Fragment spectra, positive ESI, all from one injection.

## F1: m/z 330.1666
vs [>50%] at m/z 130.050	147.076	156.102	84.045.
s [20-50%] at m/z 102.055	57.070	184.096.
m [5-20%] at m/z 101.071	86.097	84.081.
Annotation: Tentative composition C14H24N3O6+. Likely class: Carboxylic acids and derivatives. Observed at 2.8 min.
Assigned peaks: 57.070: C4H9+ | 84.045: C4H6NO+ | 84.081: C5H10N+ | 86.097: C5H12N+ | 101.071: C4H9N2O+ | 102.055: C4H8NO2+ | 130.050: C5H8NO3+ | 147.076: C5H11N2O3+ | 156.102: C8H14NO2+ | 184.096: C9H14NO3+

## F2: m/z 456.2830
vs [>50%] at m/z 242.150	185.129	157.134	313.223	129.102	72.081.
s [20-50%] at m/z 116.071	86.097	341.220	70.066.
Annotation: Ion C21H38N5O6+, likely [M+H]+ of C21H37N5O6; structure open. This scan alone may not settle the call. Observed at 2.8 min.
Assigned peaks: 70.066: C4H8N+ | 72.081: C4H10N+ | 86.097: C5H12N+ | 116.071: C5H10NO2+ | 129.102: C6H13N2O+ | 157.134: C8H17N2O+ | 185.129: C9H17N2O2+ | 242.150: C11H20N3O3+ | 313.223: C15H29N4O3+ | 341.220: C16H29N4O4+

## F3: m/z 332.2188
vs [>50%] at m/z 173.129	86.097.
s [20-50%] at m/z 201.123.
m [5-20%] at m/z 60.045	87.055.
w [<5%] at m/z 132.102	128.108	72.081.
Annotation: Tentatively Ser-Ile-Leu, CCC(C)C(NC(=O)C(N)CO)C(=O)NC(CC(C)C)C(=O)O or a related isomer (C15H29N3O5, [M+H]+). Likely class: Carboxylic acids and derivatives. Observed at 2.8 min.
Assigned peaks: 60.045: C2H6NO+ | 86.097: C5H12N+ | 87.055: C3H7N2O+ | 128.108: C7H14NO+ | 132.102: C6H14NO2+ | 173.129: C8H17N2O2+ | 201.123: C9H17N2O3+
Candidates for C15H29N3O5 [M+H]+, with the chance of each: Ser-Ile-Ile, CCC(C)C(NC(=O)C(NC(=O)C(N)CO)C(C)CC)C(=O)O (0.16) | Ser-Ile-Leu, CCC(C)C(NC(=O)C(N)CO)C(=O)NC(CC(C)C)C(=O)O (0.10) | Ser-Leu-Leu, CC(C)CC(NC(=O)C(CC(C)C)NC(=O)C(N)CO)C(=O)O (0.04) | Ser-Leu-Ile, CCC(C)C(NC(=O)C(CC(C)C)NC(=O)C(N)CO)C(=O)O (0.04) | other (0.66)

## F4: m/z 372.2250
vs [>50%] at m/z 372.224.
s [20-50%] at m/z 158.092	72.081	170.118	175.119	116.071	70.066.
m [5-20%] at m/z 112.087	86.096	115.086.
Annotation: Ion C16H30N5O5+, likely [M+H]+ of C16H29N5O5; structure open. Observed at 2.8 min.
Assigned peaks: 70.066: C4H8N+ | 72.081: C4H10N+ | 86.096: C5H12N+ | 112.087: C5H10N3+ | 115.086: C5H11N2O+ | 116.071: C5H10NO2+ | 158.092: C6H12N3O2+ | 170.118: C9H16NO2+ | 175.119: C6H15N4O2+ | 372.224: C16H30N5O5+ (precursor)

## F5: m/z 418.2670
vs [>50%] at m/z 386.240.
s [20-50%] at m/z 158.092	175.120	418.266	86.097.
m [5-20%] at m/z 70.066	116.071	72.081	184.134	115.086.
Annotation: Tentative formulas, best first: C18H36N5O6+, score 0.18. Mass differences fit CH4O to 386.240. Small ions: 158.092 C6H12N3O2+, 116.071 C5H10NO2+, 115.086 C5H11N2O+, 86.097 C5H12N+, 72.081 C4H10N+, 70.066 C4H8N+. Commonly read as 86.097 (leucine or isoleucine immonium), 70.066 (proline immonium), though other structures fit. Observed at 2.8 min.

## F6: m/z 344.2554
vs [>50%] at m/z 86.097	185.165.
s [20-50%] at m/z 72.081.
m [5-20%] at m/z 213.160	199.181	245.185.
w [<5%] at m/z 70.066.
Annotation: Tentatively Val-Leu-Ile, CCC(C)C(NC(=O)C(CC(C)C)NC(=O)C(N)C(C)C)C(=O)O or a related isomer (C17H33N3O4, [M+H]+). Observed at 2.8 min.
Assigned peaks: 72.081: C4H10N+ | 86.097: C5H12N+ | 185.165: C10H21N2O+ | 199.181: C11H23N2O+ | 213.160: C11H21N2O2+

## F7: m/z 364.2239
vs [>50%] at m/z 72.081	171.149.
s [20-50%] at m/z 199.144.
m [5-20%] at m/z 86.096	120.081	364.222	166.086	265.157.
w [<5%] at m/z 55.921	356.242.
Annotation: [M+H]+ of C19H29N3O4; probably Val-Val-Phe, CC(C)C(N)C(=O)NC(C(=O)NC(Cc1ccccc1)C(=O)O)C(C)C or a near isomer. Likely class: Polypeptides. Observed at 2.8 min.
Assigned peaks: 72.081: C4H10N+ | 86.096: C5H12N+ | 120.081: C8H10N+ | 166.086: C9H12NO2+ | 171.149: C9H19N2O+ | 199.144: C10H19N2O2+ | 364.222: C19H30N3O4+ (precursor)
Candidates for C19H29N3O4 [M+H]+, with the chance of each: Val-Val-Phe, CC(C)C(N)C(=O)NC(C(=O)NC(Cc1ccccc1)C(=O)O)C(C)C (0.76) | other (0.24)

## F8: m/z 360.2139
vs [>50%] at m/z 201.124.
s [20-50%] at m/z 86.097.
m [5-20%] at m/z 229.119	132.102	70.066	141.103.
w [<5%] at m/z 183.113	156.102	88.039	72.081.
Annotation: Tentatively Asp-Leu-Ile, CCC(C)C(NC(=O)C(CC(C)C)NC(=O)C(N)CC(=O)O)C(=O)O or a related isomer (C16H29N3O6, [M+H]+). Observed at 2.9 min.
Assigned peaks: 70.066: C4H8N+ | 86.097: C5H12N+ | 88.039: C3H6NO2+ | 132.102: C6H14NO2+ | 141.103: C7H13N2O+ | 156.102: C8H14NO2+ | 183.113: C9H15N2O2+ | 201.124: C9H17N2O3+ | 229.119: C10H17N2O4+
Candidates for C16H29N3O6 [M+H]+, with the chance of each: Asp-Ile-Ile, CCC(C)C(NC(=O)C(NC(=O)C(N)CC(=O)O)C(C)CC)C(=O)O (0.11) | Asp-Leu-Ile, CCC(C)C(NC(=O)C(CC(C)C)NC(=O)C(N)CC(=O)O)C(=O)O (0.08) | Asp-Leu-Leu, CC(C)CC(NC(=O)C(CC(C)C)NC(=O)C(N)CC(=O)O)C(=O)O (0.07) | Asp-Ile-Leu, CCC(C)C(NC(=O)C(N)CC(=O)O)C(=O)NC(CC(C)C)C(=O)O (0.07) | other (0.67)

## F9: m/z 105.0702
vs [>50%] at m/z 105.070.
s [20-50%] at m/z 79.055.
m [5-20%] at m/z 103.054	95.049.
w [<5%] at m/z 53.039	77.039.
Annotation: The ion is C8H9+. Observed at 2.9 min.

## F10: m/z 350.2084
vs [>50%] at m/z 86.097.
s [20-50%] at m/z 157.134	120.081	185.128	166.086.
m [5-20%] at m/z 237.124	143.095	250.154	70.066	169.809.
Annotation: [M+H]+ of C18H27N3O4; probably Ile-Ala-Phe, CCC(C)C(N)C(=O)NC(C)C(=O)NC(Cc1ccccc1)C(=O)O or a near isomer. Likely class: Polypeptides. Observed at 2.9 min.
Assigned peaks: 70.066: C4H8N+ | 86.097: C5H12N+ | 120.081: C8H10N+ | 157.134: C8H17N2O+ | 166.086: C9H12NO2+ | 185.128: C9H17N2O2+ | 237.124: C12H17N2O3+
Candidates for C18H27N3O4 [M+H]+, with the chance of each: Ile-Ala-Phe, CCC(C)C(N)C(=O)NC(C)C(=O)NC(Cc1ccccc1)C(=O)O (0.71) | Leu-Ala-Phe, CC(C)CC(N)C(=O)NC(C)C(=O)NC(Cc1ccccc1)C(=O)O (0.06) | other (0.23)

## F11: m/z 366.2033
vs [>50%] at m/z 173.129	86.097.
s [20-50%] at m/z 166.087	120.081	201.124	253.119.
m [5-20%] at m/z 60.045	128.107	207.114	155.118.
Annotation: Tentatively Ser-Leu-Phe, CC(C)CC(NC(=O)C(N)CO)C(=O)NC(Cc1ccccc1)C(=O)O or a related isomer (C18H27N3O5, [M+H]+). Likely class: Polypeptides. Observed at 2.9 min.
Assigned peaks: 60.045: C2H6NO+ | 86.097: C5H12N+ | 120.081: C8H10N+ | 128.107: C7H14NO+ | 155.118: C8H15N2O+ | 166.087: C9H12NO2+ | 173.129: C8H17N2O2+ | 201.124: C9H17N2O3+ | 207.114: C11H15N2O2+ | 253.119: C12H17N2O4+
Candidates for C18H27N3O5 [M+H]+, with the chance of each: Ser-Leu-Phe, CC(C)CC(NC(=O)C(N)CO)C(=O)NC(Cc1ccccc1)C(=O)O (0.26) | Ser-Ile-Phe, CCC(C)C(NC(=O)C(N)CO)C(=O)NC(Cc1ccccc1)C(=O)O (0.07) | other (0.67)

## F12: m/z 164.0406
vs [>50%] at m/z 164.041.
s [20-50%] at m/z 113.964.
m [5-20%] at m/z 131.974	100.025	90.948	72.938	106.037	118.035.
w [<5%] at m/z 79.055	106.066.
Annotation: Mass differences fit CH2O2 to 118.035, CH2O2 + H2O to 100.025. Observed at 3.0 min.

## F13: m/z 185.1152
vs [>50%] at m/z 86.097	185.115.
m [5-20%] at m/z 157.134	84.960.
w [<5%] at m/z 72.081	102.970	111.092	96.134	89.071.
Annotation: No confident match or formula. Observed at 3.0 min.

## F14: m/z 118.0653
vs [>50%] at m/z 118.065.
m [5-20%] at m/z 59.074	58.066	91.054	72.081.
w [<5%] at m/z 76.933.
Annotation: The ion is C8H8N+. Observed at 3.0 min.

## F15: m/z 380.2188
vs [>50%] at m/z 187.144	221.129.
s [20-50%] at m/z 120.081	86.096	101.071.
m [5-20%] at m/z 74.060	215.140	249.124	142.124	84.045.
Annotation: Ion C19H30N3O5+, likely [M+H]+ of C19H29N3O5; structure open. Likely class: Polypeptides. Observed at 3.0 min.
Assigned peaks: 74.060: C3H8NO+ | 84.045: C4H6NO+ | 86.096: C5H12N+ | 101.071: C4H9N2O+ | 120.081: C8H10N+ | 142.124: C8H16NO+ | 187.144: C9H19N2O2+ | 215.140: C10H19N2O3+ | 221.129: C12H17N2O2+ | 249.124: C13H17N2O3+
Candidates for C19H29N3O5 [M+H]+, with the chance of each: Thr-Phe-Ile, CCC(C)C(NC(=O)C(Cc1ccccc1)NC(=O)C(N)C(C)O)C(=O)O (0.16) | Thr-Phe-Leu, CC(C)CC(NC(=O)C(Cc1ccccc1)NC(=O)C(N)C(C)O)C(=O)O (0.05) | other (0.79)

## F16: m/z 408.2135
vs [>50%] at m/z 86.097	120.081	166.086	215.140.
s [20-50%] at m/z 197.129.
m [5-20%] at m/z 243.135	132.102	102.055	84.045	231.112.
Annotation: Tentatively Glu-Ile-Phe, CCC(C)C(NC(=O)C(N)CCC(=O)O)C(=O)NC(Cc1ccccc1)C(=O)O or a related isomer (C20H29N3O6, [M+H]+). Likely class: Polypeptides. Observed at 3.0 min.
Assigned peaks: 84.045: C4H6NO+ | 86.097: C5H12N+ | 102.055: C4H8NO2+ | 120.081: C8H10N+ | 132.102: C6H14NO2+ | 166.086: C9H12NO2+ | 197.129: C10H17N2O2+ | 215.140: C10H19N2O3+ | 231.112: C13H15N2O2+ | 243.135: C11H19N2O4+
Candidates for C20H29N3O6 [M+H]+, with the chance of each: Glu-Leu-Phe, CC(C)CC(NC(=O)C(N)CCC(=O)O)C(=O)NC(Cc1ccccc1)C(=O)O (0.30) | Glu-Ile-Phe, CCC(C)C(NC(=O)C(N)CCC(=O)O)C(=O)NC(Cc1ccccc1)C(=O)O (0.28) | other (0.42)

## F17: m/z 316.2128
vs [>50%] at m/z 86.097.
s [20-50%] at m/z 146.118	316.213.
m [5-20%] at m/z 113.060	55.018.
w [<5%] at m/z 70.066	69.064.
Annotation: Ion C16H30NO5+, likely [M+H]+ of C16H29NO5; structure open. This scan alone may not settle the call. Observed at 3.1 min.
Assigned peaks: 55.018: C3H3O+ | 86.097: C5H12N+ | 113.060: C6H9O2+ | 146.118: C7H16NO2+ | 316.213: C16H30NO5+ (precursor)
Candidates for C16H29NO5 [M+H]+, with the chance of each: CC(C)CC(NC(=O)CCCCCCCCC(=O)O)C(=O)O (in silico) (0.08) | CCC(C)C(NC(=O)CCCCCCCCC(=O)O)C(=O)O (in silico) (0.04) | other (0.88)

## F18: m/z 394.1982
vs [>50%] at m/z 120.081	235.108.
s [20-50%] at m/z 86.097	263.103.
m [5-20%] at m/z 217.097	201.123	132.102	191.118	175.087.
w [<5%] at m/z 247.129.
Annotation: Ion C19H28N3O6+, likely [M+H]+ of C19H27N3O6; structure open. Likely class: Polypeptides. Observed at 3.1 min.
Assigned peaks: 86.097: C5H12N+ | 120.081: C8H10N+ | 132.102: C6H14NO2+ | 175.087: C10H11N2O+ | 191.118: C11H15N2O+ | 201.123: C9H17N2O3+ | 217.097: C12H13N2O2+ | 235.108: C12H15N2O3+ | 247.129: C10H19N2O5+ | 263.103: C13H15N2O4+
Candidates for C19H27N3O6 [M+H]+, with the chance of each: Asp-Phe-Leu, CC(C)CC(NC(=O)C(Cc1ccccc1)NC(=O)C(N)CC(=O)O)C(=O)O (0.30) | Asp-Phe-Ile, CCC(C)C(NC(=O)C(Cc1ccccc1)NC(=O)C(N)CC(=O)O)C(=O)O (0.18) | other (0.52)

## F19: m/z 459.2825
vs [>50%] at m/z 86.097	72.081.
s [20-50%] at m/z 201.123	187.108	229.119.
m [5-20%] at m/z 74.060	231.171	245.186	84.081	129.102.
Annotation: Tentatively CCC(C)C(N)C(=O)NC(CC(C)C)C(=O)NC(CC(=O)O)C(=O)NC(C(=O)O)C(C)C or a related isomer (C21H38N4O7, [M+H]+). Likely class: Polypeptides. Observed at 3.1 min.
Assigned peaks: 72.081: C4H10N+ | 74.060: C3H8NO+ | 84.081: C5H10N+ | 86.097: C5H12N+ | 129.102: C6H13N2O+ | 187.108: C8H15N2O3+ | 201.123: C9H17N2O3+ | 229.119: C10H17N2O4+ | 231.171: C11H23N2O3+ | 245.186: C12H25N2O3+

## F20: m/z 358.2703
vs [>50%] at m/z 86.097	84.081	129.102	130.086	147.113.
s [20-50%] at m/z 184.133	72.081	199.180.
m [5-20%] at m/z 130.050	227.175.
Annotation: Ion C18H36N3O4+, likely [M+H]+ of C18H35N3O4; structure open. Observed at 3.1 min.
Assigned peaks: 72.081: C4H10N+ | 84.081: C5H10N+ | 86.097: C5H12N+ | 129.102: C6H13N2O+ | 130.050: C5H8NO3+ | 130.086: C6H12NO2+ | 147.113: C6H15N2O2+ | 184.133: C10H18NO2+ | 199.180: C11H23N2O+ | 227.175: C12H23N2O2+
Candidates for C18H35N3O4 [M+H]+, with the chance of each: Ile-Ile-Ile, CCC(C)C(N)C(=O)NC(C(=O)NC(C(=O)O)C(C)CC)C(C)CC (0.15) | Ile-Ile-Leu, CCC(C)C(N)C(=O)NC(C(=O)NC(CC(C)C)C(=O)O)C(C)CC (0.13) | Leu-Ile-Ile, CCC(C)C(NC(=O)C(NC(=O)C(N)CC(C)C)C(C)CC)C(=O)O (0.08) | Leu-Leu-Ile, CCC(C)C(NC(=O)C(CC(C)C)NC(=O)C(N)CC(C)C)C(=O)O (0.03) | other (0.61)

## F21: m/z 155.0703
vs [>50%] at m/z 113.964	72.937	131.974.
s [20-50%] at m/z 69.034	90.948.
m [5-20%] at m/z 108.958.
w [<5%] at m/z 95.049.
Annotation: The ion is C8H11O3+. Another ion of the same compound would help confirm this. Some main peaks are unassigned, so the spectrum may be mixed. Observed at 3.2 min.

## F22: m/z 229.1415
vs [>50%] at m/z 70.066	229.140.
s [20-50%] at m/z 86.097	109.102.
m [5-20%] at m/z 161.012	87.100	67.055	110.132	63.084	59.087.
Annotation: Small ions: 86.097 C5H12N+, 70.066 C4H8N+. Commonly read as 86.097 (leucine or isoleucine immonium), 70.066 (proline immonium), though other structures fit. Observed at 3.3 min.

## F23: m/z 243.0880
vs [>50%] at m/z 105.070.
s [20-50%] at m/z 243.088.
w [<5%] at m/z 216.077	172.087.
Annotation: [M+H]+ of C12H10N4O2; best candidate, uncertain: lumichrome, Cc1cc2nc3[nH]c(=O)[nH]c(=O)c3nc2cc1C. Likely class: Pteridines and derivatives. Observed at 3.3 min.
Assigned peaks: 105.070: C8H9+ | 172.087: C10H10N3+ | 216.077: C11H10N3O2+ | 243.088: C12H11N4O2+ (precursor)
Candidates for C12H10N4O2 [M+H]+, with the chance of each: lumichrome, Cc1cc2nc3[nH]c(=O)[nH]c(=O)c3nc2cc1C (0.56) | 8,9-dimethyl-1H-pyrimido[5,4-c]cinnoline-2,4-dione, Cc1cc2nnc3c(=O)[nH]c(=O)[nH]c3c2cc1C (0.09) | 6,9-dimethyl-1H-benzo[g]pteridine-2,4-dione, Cc1ccc(C)c2nc3c(=O)[nH]c(=O)[nH]c3nc12 (0.05) | other (0.30)

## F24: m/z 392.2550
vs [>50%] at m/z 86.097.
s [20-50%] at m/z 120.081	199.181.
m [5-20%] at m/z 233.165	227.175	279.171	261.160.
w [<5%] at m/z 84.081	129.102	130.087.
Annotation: Tentatively Leu-Ile-Phe, CCC(C)C(NC(=O)C(N)CC(C)C)C(=O)NC(Cc1ccccc1)C(=O)O or a related isomer (C21H33N3O4, [M+H]+). Likely class: Polypeptides. Observed at 3.4 min.
Assigned peaks: 84.081: C5H10N+ | 86.097: C5H12N+ | 120.081: C8H10N+ | 129.102: C6H13N2O+ | 199.181: C11H23N2O+ | 227.175: C12H23N2O2+ | 233.165: C14H21N2O+ | 261.160: C15H21N2O2+ | 279.171: C15H23N2O3+
Candidates for C21H33N3O4 [M+H]+, with the chance of each: Leu-Leu-Phe, CC(C)CC(N)C(=O)NC(CC(C)C)C(=O)NC(Cc1ccccc1)C(=O)O (0.14) | Ile-Leu-Phe, CCC(C)C(N)C(=O)NC(CC(C)C)C(=O)NC(Cc1ccccc1)C(=O)O (0.05) | Ile-Ile-Phe, CCC(C)C(N)C(=O)NC(C(=O)NC(Cc1ccccc1)C(=O)O)C(C)CC (0.04) | Leu-Ile-Phe, CCC(C)C(NC(=O)C(N)CC(C)C)C(=O)NC(Cc1ccccc1)C(=O)O (0.03) | other (0.74)

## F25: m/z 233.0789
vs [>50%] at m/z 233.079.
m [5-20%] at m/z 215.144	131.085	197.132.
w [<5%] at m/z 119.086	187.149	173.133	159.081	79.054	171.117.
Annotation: Small ions: 131.085 C10H11+, 119.086 C9H11+, 79.054 C6H7+. Observed at 3.4 min.

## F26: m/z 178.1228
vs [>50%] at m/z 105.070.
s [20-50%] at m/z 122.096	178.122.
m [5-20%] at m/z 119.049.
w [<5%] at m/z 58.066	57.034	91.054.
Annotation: Likely N-Phenethylpropionamide, CCC(=O)NCCc1ccccc1 (C11H15NO, [M+H]+). Likely class: Benzene and substituted derivatives. Observed at 3.5 min.
Assigned peaks: 58.066: C3H8N+ | 105.070: C8H9+ (*CCc1ccccc1) | 119.049: C8H7O+ | 122.096: C8H12N+ (*NCCc1ccccc1) | 178.122: C11H16NO+ (precursor)
Candidates for C11H15NO [M+H]+, with the chance of each: N-Phenethylpropionamide, CCC(=O)NCCc1ccccc1 (0.77) | other (0.23)

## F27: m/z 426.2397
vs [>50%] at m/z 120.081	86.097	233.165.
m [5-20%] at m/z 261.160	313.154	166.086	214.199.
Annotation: Tentatively Leu-Phe-Phe, CC(C)CC(N)C(=O)NC(Cc1ccccc1)C(=O)NC(Cc1ccccc1)C(=O)O or a related isomer (C24H31N3O4, [M+H]+). Likely class: Polypeptides. Observed at 3.5 min.
Assigned peaks: 86.097: C5H12N+ | 120.081: C8H10N+ | 166.086: C9H12NO2+ | 233.165: C14H21N2O+ | 261.160: C15H21N2O2+ | 313.154: C18H21N2O3+
Candidates for C24H31N3O4 [M+H]+, with the chance of each: Phe-Leu-Phe, CC(C)CC(NC(=O)C(N)Cc1ccccc1)C(=O)NC(Cc1ccccc1)C(=O)O (0.25) | Leu-Phe-Phe, CC(C)CC(N)C(=O)NC(Cc1ccccc1)C(=O)NC(Cc1ccccc1)C(=O)O (0.14) | Phe-Phe-Leu, CC(C)CC(NC(=O)C(Cc1ccccc1)NC(=O)C(N)Cc1ccccc1)C(=O)O (0.04) | Phe-Ile-Phe, CCC(C)C(NC(=O)C(N)Cc1ccccc1)C(=O)NC(Cc1ccccc1)C(=O)O (0.03) | other (0.54)

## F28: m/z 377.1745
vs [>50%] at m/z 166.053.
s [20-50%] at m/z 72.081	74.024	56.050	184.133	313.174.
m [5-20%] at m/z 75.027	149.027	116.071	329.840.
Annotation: Tentative formulas, best first: C16H29N2O6S+, score 0.62. Top candidate: [M+H]+ of C16H28N2O6S. Under C16H29N2O6S+: assigned ions: 184.133 C10H18NO2+, 166.053 C5H12NO3S+, 149.027 C5H9O3S+, 116.071 C5H10NO2+, 74.024 C2H4NO2+, 72.081 C4H10N+, 56.050 C3H6N+. Observed at 3.6 min.

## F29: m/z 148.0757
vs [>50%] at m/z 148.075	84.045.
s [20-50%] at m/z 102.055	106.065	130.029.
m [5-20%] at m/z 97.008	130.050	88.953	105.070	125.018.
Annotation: Ion C9H10NO+, likely [M+H]+ of C9H9NO; structure open. Observed at 3.6 min.
Assigned peaks: 84.045: C4H6NO+ | 105.070: C8H9+ | 106.065: C7H8N+ | 148.075: C9H10NO+ (precursor)
Candidates for C9H9NO [M+H]+, with the chance of each: Indole-3-carbinol, OCc1c[nH]c2ccccc12 (0.23) | O=C1CCc2ccccc2N1 (0.12) | 1,4-dihydroquinolin-3-ol, OC1=CNc2ccccc2C1 (0.04) | 2,3-dihydro-1H-quinolin-4-one, O=C1CCNc2ccccc21 (0.04) | other (0.57)

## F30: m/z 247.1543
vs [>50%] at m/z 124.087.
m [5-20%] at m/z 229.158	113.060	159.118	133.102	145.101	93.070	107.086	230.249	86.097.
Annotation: Tentative composition C12H23O5+. Another ion of the same compound would help confirm this. Observed at 3.7 min.

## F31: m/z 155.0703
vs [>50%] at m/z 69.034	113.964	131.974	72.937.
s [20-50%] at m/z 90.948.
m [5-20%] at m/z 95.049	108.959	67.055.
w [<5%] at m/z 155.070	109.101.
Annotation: The ion is C8H11O3+. Another ion of the same compound would help confirm this. Some main peaks are unassigned, so the spectrum may be mixed. Observed at 3.7 min.

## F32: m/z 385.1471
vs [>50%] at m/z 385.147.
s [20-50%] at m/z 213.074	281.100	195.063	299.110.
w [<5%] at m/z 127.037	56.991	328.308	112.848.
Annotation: Likely CC(O)CC(=O)OC(C)CC(=O)OC(C)CC(=O)OC(C)CC(=O)O (C16H26O9, [M+Na]+). Likely class: Carboxylic acids and derivatives. Observed at 3.8 min.
Assigned peaks: 127.037: C4H8NaO3+ | 195.063: C8H12NaO4+ | 213.074: C8H14NaO5+ | 281.100: C12H18NaO6+ | 299.110: C12H20NaO7+ | 385.147: C16H26NaO9+ (precursor)
Candidates for C16H26O9 [M+Na]+, with the chance of each: CC(O)CC(=O)OC(C)CC(=O)OC(C)CC(=O)OC(C)CC(=O)O (0.78) | other (0.22)

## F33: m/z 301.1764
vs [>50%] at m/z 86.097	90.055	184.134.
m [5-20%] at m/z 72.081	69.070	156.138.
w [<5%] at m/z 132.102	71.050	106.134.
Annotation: Tentative composition C14H25N2O5+. The call may need more than this one scan. Observed at 3.9 min.
Assigned peaks: 69.070: C5H9+ | 71.050: C4H7O+ | 72.081: C4H10N+ | 86.097: C5H12N+ | 90.055: C3H8NO2+ | 132.102: C6H14NO2+ | 156.138: C9H18NO+ | 184.134: C10H18NO2+

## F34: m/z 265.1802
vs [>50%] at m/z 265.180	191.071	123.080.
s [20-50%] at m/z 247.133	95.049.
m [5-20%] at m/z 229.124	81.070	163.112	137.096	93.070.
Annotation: The ion is C16H25O3+. This scan alone may not settle the call. Observed at 4.0 min.
Assigned peaks: 81.070: C6H9+ | 93.070: C7H9+ | 95.049: C6H7O+ | 123.080: C8H11O+ | 137.096: C9H13O+ | 163.112: C11H15O+ | 265.180: C16H25O3+ (precursor)

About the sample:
Source given for the study: environmental samples
Instrument: Q Exactive
This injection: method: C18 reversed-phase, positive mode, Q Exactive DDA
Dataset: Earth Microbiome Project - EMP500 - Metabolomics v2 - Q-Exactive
